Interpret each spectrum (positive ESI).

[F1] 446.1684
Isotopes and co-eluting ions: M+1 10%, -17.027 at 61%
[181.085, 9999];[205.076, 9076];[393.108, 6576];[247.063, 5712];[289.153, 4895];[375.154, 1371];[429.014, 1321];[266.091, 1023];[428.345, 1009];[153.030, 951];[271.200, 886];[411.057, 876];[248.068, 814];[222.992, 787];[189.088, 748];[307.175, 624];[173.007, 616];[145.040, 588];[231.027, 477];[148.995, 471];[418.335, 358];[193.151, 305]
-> Candidate ion formulas, none certain: C18H29N3O8P+, score 0.23. Retention time: 48.9 min. Energy setting: 35.

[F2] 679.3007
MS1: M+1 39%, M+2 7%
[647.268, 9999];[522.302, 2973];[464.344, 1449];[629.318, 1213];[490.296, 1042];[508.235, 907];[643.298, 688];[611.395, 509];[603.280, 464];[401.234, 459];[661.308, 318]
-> Candidate ion formulas, none certain: C38H48FN2O4S2+, score 0.17. Retention time: 48.9 min. Energy setting: 35.

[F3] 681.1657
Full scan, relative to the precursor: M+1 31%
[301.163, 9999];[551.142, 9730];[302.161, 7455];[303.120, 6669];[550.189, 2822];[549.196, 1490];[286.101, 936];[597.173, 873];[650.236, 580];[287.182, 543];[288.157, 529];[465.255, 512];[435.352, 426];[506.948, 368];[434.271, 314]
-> Best ion formula, uncertain: C30H33O18+. A better scan would help confirm this. Retention time: 48.9 min. Energy setting: 35.
Peak formulas, by exact mass: 301.163 = C15H25O6+; 549.196 = C27H33O12+; 551.142 = C25H27O14+
Structure candidates for C30H32O18 [M+H]+, most likely first: Chrysoeriol 7-O-(6''-malonyl-apiosyl-glucoside), COc1cc(-c2cc(=O)c3c(O)cc(OC4OC(COC(=O)CC(=O)O)C(O)C(O)C4OC4OCC(O)(CO)C4O)cc3o2)ccc1O, p=0.11; COC(=O)C1OC(OC2C(Oc3cc(O)c4c(=O)cc(-c5ccc(OC)c(O)c5)oc4c3)OC(C(=O)OC)C(O)C2O)C(O)C(O)C1O, p=0.03; none of these, p=0.86

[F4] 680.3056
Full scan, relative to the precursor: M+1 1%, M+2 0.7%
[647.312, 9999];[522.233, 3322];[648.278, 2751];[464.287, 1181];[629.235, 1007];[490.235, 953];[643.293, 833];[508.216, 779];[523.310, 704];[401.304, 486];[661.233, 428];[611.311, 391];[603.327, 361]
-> Losses from the precursor: CH4O to 648.278. Candidate ion formulas, none certain: C37H46NO11+, score 0.51. Under C37H46NO11+: peaks explained: 648.278 C36H42NO10+, 522.233 C26H36NO10+, 508.216 C25H34NO10+. Retention time: 49.0 min. Energy setting: 35.

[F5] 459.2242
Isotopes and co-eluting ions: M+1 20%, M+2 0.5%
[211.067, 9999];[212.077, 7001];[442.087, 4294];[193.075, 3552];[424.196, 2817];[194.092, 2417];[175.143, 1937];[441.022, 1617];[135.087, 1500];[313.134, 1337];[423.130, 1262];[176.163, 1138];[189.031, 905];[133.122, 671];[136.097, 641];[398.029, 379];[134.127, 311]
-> Unknown. Retention time: 49.2 min. Energy setting: 35.

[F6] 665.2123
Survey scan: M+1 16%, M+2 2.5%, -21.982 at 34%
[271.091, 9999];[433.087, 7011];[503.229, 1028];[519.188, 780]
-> No confident match or formula. Retention time: 49.2 min. Energy setting: 35.

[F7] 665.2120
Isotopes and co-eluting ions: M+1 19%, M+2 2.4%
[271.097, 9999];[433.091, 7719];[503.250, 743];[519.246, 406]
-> Candidate ion formulas, none certain: C28H43O14P2+, score 0.76; C29H37N4O12S+, score 0.15. The first would be C28H42O14P2 as [M+H]+. Under C28H43O14P2+: fragments: 503.250 C24H39O11+, 433.091 C17H22O11P+, 271.097 C16H15O4+. Retention time: 49.2 min. Energy setting: 35.

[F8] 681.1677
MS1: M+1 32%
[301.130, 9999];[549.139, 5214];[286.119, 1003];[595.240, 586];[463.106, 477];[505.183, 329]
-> Best ion formula, uncertain: C30H33O18+. A better scan would help confirm this. Retention time: 49.3 min. Energy setting: 35.

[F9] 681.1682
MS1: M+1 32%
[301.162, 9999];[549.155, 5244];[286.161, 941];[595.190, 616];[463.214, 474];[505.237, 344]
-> Best ion formula, uncertain: C30H33O18+. A better scan would help confirm this. Retention time: 49.3 min. Energy setting: 35.

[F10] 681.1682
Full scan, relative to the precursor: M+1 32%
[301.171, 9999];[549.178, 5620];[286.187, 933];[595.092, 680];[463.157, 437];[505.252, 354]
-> Best ion formula, uncertain: C30H33O18+. A better scan would help confirm this. Much of the strong signal is not assigned to this ion. Retention time: 49.3 min. Energy setting: 35.

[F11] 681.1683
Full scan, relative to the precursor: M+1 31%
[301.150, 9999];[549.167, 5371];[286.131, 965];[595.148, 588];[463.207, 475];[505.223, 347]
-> Best ion formula, uncertain: C30H33O18+. A better scan would help confirm this. Retention time: 49.4 min. Energy setting: 35.

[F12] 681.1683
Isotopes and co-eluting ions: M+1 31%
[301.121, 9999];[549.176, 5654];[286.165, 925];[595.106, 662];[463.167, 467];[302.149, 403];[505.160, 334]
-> Best ion formula, uncertain: C30H33O18+. A better scan would help confirm this. Retention time: 49.4 min. Energy setting: 35.

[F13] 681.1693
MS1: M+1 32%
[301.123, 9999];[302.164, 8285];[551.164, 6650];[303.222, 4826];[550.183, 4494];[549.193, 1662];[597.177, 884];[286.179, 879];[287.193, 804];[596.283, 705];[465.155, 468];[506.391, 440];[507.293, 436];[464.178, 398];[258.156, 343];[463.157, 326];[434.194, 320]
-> Best ion formula, uncertain: C30H33O18+. A better scan would help confirm this. Retention time: 49.4 min. Energy setting: 35.

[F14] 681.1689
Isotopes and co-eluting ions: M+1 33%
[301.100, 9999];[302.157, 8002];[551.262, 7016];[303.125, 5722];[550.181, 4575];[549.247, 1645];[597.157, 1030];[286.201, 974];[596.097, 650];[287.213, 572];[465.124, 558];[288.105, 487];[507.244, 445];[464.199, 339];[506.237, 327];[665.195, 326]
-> Best ion formula, uncertain: C30H33O18+. A better scan would help confirm this. Much of the strong signal is not assigned to this ion. Retention time: 49.4 min. Energy setting: 35.

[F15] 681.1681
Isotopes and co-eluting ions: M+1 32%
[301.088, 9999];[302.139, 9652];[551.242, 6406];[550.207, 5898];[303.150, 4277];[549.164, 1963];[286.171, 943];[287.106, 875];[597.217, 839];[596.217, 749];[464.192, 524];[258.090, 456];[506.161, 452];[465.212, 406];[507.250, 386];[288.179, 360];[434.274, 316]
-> Best ion formula, uncertain: C30H33O18+. A better scan would help confirm this. Much of the strong signal is not assigned to this ion. Retention time: 49.5 min. Energy setting: 35.

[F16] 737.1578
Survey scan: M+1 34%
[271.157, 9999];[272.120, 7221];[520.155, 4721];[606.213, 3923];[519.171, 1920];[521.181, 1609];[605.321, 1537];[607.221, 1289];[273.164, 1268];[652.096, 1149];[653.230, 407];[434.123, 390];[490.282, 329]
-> No annotation. Retention time: 49.5 min. Energy setting: 35.

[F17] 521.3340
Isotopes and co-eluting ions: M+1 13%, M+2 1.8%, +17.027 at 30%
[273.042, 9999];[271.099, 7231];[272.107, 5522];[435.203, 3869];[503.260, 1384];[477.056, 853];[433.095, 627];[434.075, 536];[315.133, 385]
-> Candidate ion formulas, none certain: C25H50N2O7P+, score 0.16; C30H46N2NaO4+, score 0.11. Retention time: 49.6 min. Energy setting: 35.

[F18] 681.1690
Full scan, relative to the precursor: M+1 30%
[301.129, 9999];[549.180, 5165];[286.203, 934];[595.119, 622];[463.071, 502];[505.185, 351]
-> Best ion formula, uncertain: C30H33O18+. A better scan would help confirm this. Retention time: 49.7 min. Energy setting: 35.
Peak formulas, by exact mass: 301.129 = C14H21O7+; 463.071 = C17H19O15+

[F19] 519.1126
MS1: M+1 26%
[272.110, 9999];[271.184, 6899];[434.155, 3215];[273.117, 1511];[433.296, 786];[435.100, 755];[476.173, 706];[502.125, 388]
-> Best ion formula, uncertain: C24H23O13+. A better scan would help confirm this. Retention time: 49.7 min. Energy setting: 35.

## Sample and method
Listed for the study as a whole: Petroselinum crispum, blank sample
Acquired on: LTQ-FT (Thermo Fisher Scientific)
Run details: organism: Petroselinum crispum; cultivar: Paramount; tissue: shoot; treatment: cultivation shelf grown
Project: LC-MS analysis of parsley
